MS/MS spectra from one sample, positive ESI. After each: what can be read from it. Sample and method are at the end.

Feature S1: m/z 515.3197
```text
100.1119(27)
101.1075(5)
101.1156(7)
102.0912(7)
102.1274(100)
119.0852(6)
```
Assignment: Tentative composition C30H44NO6+. The selected precursor is its M+1 isotope peak. Confidence 0.76. Retention 1.3 min. CE 30.

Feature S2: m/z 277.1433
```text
59.0204(42)
69.0807(45)
83.9319(53)
127.0382(50) (C6H7O3+ loss of C10H14O)
133.0648(57) (C9H9O+ loss of C7H12O3)
149.0222(100) (C8H5O3+ loss of C8H16O)
247.0099(44)
```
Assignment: Tentative composition C16H21O4+. Confidence 0.65. The spectrum may be mixed. Retention 1.3 min. CE 30.

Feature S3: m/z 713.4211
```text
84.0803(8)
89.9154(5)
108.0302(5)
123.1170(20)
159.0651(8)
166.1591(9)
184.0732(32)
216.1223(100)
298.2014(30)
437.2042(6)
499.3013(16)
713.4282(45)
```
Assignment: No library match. Ranked ion formulas (unconfirmed): C36H61N2O12+ (90% of fragment height). By mass alone: 166.1591 C11H20N+, 159.0651 C7H11O4+, 123.1170 C9H15+, 84.0803 C5H10N+. Retention 1.3 min. CE 30.

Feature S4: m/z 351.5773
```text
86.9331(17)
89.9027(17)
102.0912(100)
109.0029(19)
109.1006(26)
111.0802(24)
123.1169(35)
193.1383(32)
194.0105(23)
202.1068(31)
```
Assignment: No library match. No formula scored well. By mass alone: 123.1169 C9H15+, 111.0802 C7H11O+, 109.1006 C8H13+, 102.0912 C5H12NO+. The spectrum may be mixed. Retention 1.3 min. CE 30.

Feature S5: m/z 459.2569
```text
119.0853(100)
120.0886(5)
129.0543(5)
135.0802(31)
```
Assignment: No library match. No formula scored well. By mass alone: 135.0802 C9H11O+, 119.0853 C9H11+. Retention 1.3 min. CE 30.

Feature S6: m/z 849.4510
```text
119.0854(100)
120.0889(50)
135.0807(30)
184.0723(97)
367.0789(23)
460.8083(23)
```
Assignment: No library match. No formula scored well. By mass alone: 135.0807 C9H11O+, 119.0854 C9H11+. Retention 1.3 min. CE 30.

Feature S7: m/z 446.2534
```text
88.1118(6)
119.0853(100) (C9H11+)
135.0801(30) (C9H11O+)
415.2123(5)
```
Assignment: Likely formula C25H32O6 ([M+NH4]+, ion C25H36NO6+). Confidence 0.88. Retention 1.3 min. CE 30.
Ranked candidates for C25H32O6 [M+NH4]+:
13% Cc1ccc(C2OC(C(O)CO)C3OC(c4ccc(C)c(C)c4)OC(C)C3O2)cc1C
9% Cc1ccc(C2OC3COC(c4ccc(C(C)C)cc4)OC3C(C(O)CO)O2)cc1C
5% Cc1ccc(C2OCC3OC(c4ccc(C(C)C)cc4)OC(C(O)CO)C3O2)cc1C
73% not listed

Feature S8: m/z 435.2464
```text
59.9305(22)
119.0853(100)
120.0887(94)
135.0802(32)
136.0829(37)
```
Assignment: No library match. No formula scored well. By mass alone: 135.0802 C9H11O+, 119.0853 C9H11+. Retention 1.3 min. CE 30.

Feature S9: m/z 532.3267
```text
81.1107(6)
88.1113(7) (C5H14N+)
97.1039(5)
100.1119(10) (C6H14N+)
118.0861(24) (C5H12NO2+)
118.1223(100) (C6H16NO+)
119.0853(11) (C9H11+)
182.9054(6)
297.8088(5)
309.0402(5)
472.1349(6)
```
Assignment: Tentative composition C30H46NO7+. Another ion of the same compound would help confirm this. Confidence 0.54. Retention 1.3 min. CE 30.

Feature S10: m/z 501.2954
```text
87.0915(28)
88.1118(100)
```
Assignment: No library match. Ranked ion formulas (unconfirmed): C28H41N2O6+ (84% of fragment height). Assuming C28H41N2O6+: assigned ions: 88.1118 C5H14N+, 87.0915 C4H11N2+. Retention 1.3 min. CE 30.

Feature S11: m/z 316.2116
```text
95.9156(11)
102.0911(87) (C5H12NO+)
111.0435(21) (C6H7O2+)
113.0600(13) (C6H9O2+)
123.1171(24) (C9H15+ loss of C7H15NO5)
161.0663(12)
202.1041(10)
216.1231(48) (C10H18NO4+ loss of C6H12O)
316.2119(100) (C16H30NO5+ precursor)
```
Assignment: Tentatively COC(=O)CCC(=O)OCCN1C(C)(C)CC(O)CC1(C)C (C16H29NO5, [M+H]+). Confidence 0.63. Retention 1.3 min. CE 30.
Ranked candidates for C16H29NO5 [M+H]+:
63% COC(=O)CCC(=O)OCCN1C(C)(C)CC(O)CC1(C)C
37% not listed

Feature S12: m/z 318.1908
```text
97.0648(88) (C6H9O+)
99.0440(100) (C5H7O2+)
101.0597(65) (C5H9O2+)
113.0596(51) (C6H9O2+)
115.0756(73) (C6H11O2+)
121.1017(29) (C9H13+ loss of C6H15NO6)
123.0804(45) (C8H11O+ loss of C7H17NO5)
138.1467(27)
139.1112(24) (C9H15O+ loss of C6H13NO5)
157.0859(38) (C8H13O3+ loss of C7H15NO3)
192.1438(27)
231.9413(29)
```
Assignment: Tentative composition C15H28NO6+. Confidence 0.87. Retention 1.3 min. CE 30.

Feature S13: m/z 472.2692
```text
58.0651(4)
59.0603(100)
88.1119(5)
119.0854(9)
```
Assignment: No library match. No formula scored well. By mass alone: 119.0854 C9H11+, 88.1119 C5H14N+, 59.0603 C2H7N2+. The spectrum may be mixed. Retention 1.3 min. CE 30.

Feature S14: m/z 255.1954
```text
97.0644(56) (C6H9O+ loss of C9H18O2)
109.1010(100) (C8H13+ loss of C7H14O3)
111.0439(86) (C6H7O2+ loss of C9H20O)
111.0811(45) (C7H11O+ loss of C8H16O2)
121.1015(57) (C9H13+ loss of C6H14O3)
123.0804(61) (C8H11O+ loss of C7H16O2)
123.1164(60) (C9H15+ loss of C6H12O3)
123.9947(41)
127.1115(71) (C8H15O+ loss of C7H12O2)
219.1760(45)
237.1844(63) (C15H25O2+ loss of H2O)
255.1947(52) (C15H27O3+ precursor)
```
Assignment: Likely formula C15H26O3 ([M+H]+, ion C15H27O3+). Confidence 0.80. The spectrum may be mixed. Retention 1.3 min. CE 30.

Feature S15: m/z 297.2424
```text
97.0652(27) (C6H9O+)
107.0850(23) (C8H11+ loss of C10H22O3)
109.1012(52) (C8H13+ loss of C10H20O3)
133.0647(100) (C9H9O+ loss of C9H24O2)
149.1321(29) (C11H17+ loss of C7H16O3)
279.2320(42) (C18H31O2+ loss of H2O)
```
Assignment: A weak lead: FA 18:2;O, C18H32O3, [M+H]+. Confidence 0.59. The spectrum may be mixed. Retention 1.3 min. CE 30.

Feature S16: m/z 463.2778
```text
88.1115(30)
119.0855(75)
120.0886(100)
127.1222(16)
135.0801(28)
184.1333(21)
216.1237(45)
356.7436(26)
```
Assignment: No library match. No formula scored well. By mass alone: 135.0801 C9H11O+, 119.0855 C9H11+, 88.1115 C5H14N+. Retention 1.3 min. CE 30.

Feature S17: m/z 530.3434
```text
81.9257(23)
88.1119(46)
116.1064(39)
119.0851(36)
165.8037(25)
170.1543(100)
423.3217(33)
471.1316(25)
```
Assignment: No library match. No formula scored well. By mass alone: 119.0851 C9H11+, 116.1064 C6H14NO+, 88.1119 C5H14N+. The spectrum may be mixed. Retention 1.3 min. CE 30.

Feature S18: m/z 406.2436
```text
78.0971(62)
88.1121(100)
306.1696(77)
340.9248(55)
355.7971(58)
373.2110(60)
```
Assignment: Tentative composition C19H36NO8+. A better scan would help confirm this. Retention 1.3 min. CE 30.

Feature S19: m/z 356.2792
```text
88.1121(96) (C5H14N+)
110.0622(49)
144.1021(100) (C7H14NO2+)
226.9044(48)
```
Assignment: Tentative composition C20H38NO4+. Confidence 0.72. The spectrum may be mixed. Retention 1.3 min. CE 30.

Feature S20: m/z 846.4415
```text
119.0853(100) (C9H11+)
135.0803(37) (C9H11O+)
147.0649(5) (C6H11O4+)
184.0728(20) (C9H12O4+•)
281.1379(7) (C15H21O5+)
415.2131(19) (C27H29NO3+•)
579.7311(4)
```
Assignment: Tentative composition C48H64NO12+. Another ion of the same compound would help confirm this. Confidence 0.71. Retention 1.3 min. CE 30.

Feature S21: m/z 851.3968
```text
437.1935(100) (C24H30NaO6+)
438.1975(7)
```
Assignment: Tentative composition C48H60NaO12+. Confidence 0.73. Retention 1.3 min. CE 30.

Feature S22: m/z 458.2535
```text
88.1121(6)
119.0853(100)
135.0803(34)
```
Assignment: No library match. No formula scored well. By mass alone: 135.0803 C9H11O+, 119.0853 C9H11+, 88.1121 C5H14N+. Retention 1.3 min. CE 30.

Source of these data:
Instrument: Thermo Orbitrap ID-X Tribrid
Run details: method: positive mode lipidomics, C18; run type: pooled QC; chromatography: Reversed phase; Thermo Accucore Vanquish C18+ UHPLC (100 x 2.1mm, 1.5um); material: Worms
Dataset: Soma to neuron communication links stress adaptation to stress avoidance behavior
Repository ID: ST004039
